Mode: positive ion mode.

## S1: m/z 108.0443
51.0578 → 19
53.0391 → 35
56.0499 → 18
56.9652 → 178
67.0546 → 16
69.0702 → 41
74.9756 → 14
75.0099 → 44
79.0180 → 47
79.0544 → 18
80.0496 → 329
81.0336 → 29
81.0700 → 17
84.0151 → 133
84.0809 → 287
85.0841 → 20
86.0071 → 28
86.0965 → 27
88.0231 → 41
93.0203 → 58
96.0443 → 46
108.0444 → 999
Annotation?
Likely formula C6H5NO ([M+H]+, ion C6H6NO+). Observed at 2.0 min.

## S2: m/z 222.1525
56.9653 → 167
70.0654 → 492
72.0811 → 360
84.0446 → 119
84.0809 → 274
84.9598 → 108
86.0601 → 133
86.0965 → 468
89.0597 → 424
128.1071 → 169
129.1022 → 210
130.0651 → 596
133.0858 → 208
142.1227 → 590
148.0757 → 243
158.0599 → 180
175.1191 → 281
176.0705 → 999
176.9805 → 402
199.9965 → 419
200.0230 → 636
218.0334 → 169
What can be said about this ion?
Small ions: 89.0597 C4H9O2+, 86.0965 C5H12N+, 72.0811 C4H10N+. Often a marker: 89.0597 (polyethylene glycol unit), 86.0965 (leucine or isoleucine immonium); isomers are possible. Formula: undetermined. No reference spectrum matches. Observed at 2.1 min.

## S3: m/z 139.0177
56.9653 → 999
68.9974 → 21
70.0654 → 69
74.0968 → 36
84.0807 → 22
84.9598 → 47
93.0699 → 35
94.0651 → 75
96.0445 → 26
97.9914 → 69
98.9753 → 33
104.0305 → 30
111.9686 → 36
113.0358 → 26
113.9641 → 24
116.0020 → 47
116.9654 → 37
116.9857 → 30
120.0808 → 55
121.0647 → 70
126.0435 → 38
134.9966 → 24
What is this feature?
Likely inorganic or metal-containing ion. This scan alone may not settle the call. Estimated probability 0.78. Observed at 2.1 min.

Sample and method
Organism: Homo sapiens
MS platform: Q Exactive
Study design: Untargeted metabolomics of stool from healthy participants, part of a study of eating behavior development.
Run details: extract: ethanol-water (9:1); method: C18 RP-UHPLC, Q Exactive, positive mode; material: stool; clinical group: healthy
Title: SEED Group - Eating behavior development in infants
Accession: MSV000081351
